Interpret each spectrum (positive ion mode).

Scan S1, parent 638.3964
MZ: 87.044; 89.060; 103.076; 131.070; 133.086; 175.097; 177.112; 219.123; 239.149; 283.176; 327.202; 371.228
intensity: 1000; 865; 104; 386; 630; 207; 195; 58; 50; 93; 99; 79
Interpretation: C27H60NO15+; most likely C27H56O15 as [M+NH4]+. No structure assigned. RT 4.6 min.
Fragment ions: 87.044 C4H7O2+; 89.060 C4H9O2+; 103.076 C5H11O2+; 131.070 C6H11O3+; 175.097 C8H15O4+; 177.112 C8H17O4+; 219.123 C10H19O5+; 239.149 C10H23O6+; 327.202 C14H31O8+; 371.228 C16H35O9+

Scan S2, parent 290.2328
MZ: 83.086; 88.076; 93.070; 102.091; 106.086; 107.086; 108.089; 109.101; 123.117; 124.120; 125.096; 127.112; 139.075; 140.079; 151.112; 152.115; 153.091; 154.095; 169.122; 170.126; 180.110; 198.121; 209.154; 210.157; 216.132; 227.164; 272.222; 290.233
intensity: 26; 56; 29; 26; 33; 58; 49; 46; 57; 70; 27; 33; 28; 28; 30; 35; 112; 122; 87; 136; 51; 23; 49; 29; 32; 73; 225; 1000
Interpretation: Ion formula probably C15H32NO4+. RT 4.6 min.
Fragment ions: 83.086 C6H11+; 93.070 C7H9+; 107.086 C8H11+; 109.101 C8H13+; 123.117 C9H15+; 125.096 C8H13O+; 127.112 C8H15O+; 139.075 C8H11O2+; 151.112 C10H15O+; 153.091 C9H13O2+; 209.154 C13H21O2+ (C2H11NO2 lost); 227.164 C13H23O3+ (C2H9NO lost); 272.222 C15H30NO3+ (H2O lost); 290.233 precursor

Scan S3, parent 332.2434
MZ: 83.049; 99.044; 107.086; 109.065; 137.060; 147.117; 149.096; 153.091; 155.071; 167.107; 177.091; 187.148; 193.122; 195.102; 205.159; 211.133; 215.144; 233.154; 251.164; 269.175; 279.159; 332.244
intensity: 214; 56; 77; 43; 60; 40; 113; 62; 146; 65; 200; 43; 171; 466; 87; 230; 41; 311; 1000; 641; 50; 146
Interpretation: C17H34NO5+; most likely C17H30O5 as [M+NH4]+. No structure assigned. RT 4.6 min.
Fragment ions: 83.049 C5H7O+; 99.044 C5H7O2+; 107.086 C8H11+; 109.065 C7H9O+; 137.060 C8H9O2+; 147.117 C11H15+; 149.096 C10H13O+; 153.091 C9H13O2+; 155.071 C8H11O3+; 167.107 C10H15O2+; 177.091 C11H13O2+; 187.148 C14H19+; 205.159 C14H21O+; 215.144 C15H19O+; 233.154 C15H21O2+ (C2H13NO3 lost); 251.164 C15H23O3+ (C2H11NO2 lost); 269.175 C15H25O4+ (C2H9NO lost); 332.244 precursor

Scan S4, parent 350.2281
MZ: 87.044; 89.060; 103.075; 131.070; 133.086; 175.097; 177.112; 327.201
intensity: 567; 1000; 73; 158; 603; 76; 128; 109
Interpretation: Small ions: 131.070 C6H11O3+, 103.075 C5H11O2+, 89.060 C4H9O2+, 87.044 C4H7O2+. Commonly read as 89.060 (polyethylene glycol unit), though other structures fit. Formula candidates: C15H32N3O6+ (82% of fragment height). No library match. RT 4.7 min.

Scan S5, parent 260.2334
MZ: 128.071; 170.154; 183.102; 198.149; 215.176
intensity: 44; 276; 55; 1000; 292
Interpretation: Mass differences fit C2H7N to 215.176. Small ions: 170.154 C10H20NO+. Formula candidates: C13H30N3O2+ (60% of fragment height). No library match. RT 4.7 min.

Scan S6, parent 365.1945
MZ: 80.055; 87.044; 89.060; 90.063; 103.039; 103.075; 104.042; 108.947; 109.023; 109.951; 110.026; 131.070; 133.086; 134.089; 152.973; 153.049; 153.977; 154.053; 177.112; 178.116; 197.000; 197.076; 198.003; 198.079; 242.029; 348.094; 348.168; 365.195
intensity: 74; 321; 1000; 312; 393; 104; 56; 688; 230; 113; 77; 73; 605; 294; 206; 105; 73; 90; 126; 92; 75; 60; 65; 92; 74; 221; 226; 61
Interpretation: Ion formula probably C18H30NaO6+. This ion alone may not settle the call. RT 4.7 min.
Fragment ions: 87.044 C4H7O2+; 89.060 C4H9O2+; 103.039 C4H7O3+; 103.075 C5H11O2+; 131.070 C6H11O3+; 177.112 C8H17O4+; 365.195 precursor

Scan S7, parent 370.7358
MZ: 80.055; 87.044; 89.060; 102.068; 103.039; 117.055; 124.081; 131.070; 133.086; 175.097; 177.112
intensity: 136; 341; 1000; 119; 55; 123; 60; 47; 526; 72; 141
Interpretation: Small ions: 117.055 C5H9O3+, 103.039 C4H7O3+, 89.060 C4H9O2+, 87.044 C4H7O2+. Commonly read as 89.060 (polyethylene glycol unit), though other structures fit. No confident formula. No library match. RT 4.8 min.

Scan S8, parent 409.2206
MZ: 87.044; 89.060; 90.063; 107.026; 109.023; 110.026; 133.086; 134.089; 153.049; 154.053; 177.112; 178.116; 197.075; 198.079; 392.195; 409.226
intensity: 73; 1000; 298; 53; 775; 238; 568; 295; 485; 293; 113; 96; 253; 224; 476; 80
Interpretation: Mass differences fit NH3 to 392.195. Small ions: 89.060 C4H9O2+, 87.044 C4H7O2+. Commonly read as 89.060 (polyethylene glycol unit), though other structures fit. No confident formula. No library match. RT 4.9 min.

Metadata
Source given for the study: Ocean Environmental Samples
Mass spectrometer: Q Exactive
Method: Q Exactive
Dataset: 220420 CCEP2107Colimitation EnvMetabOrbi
Keywords: Ocean
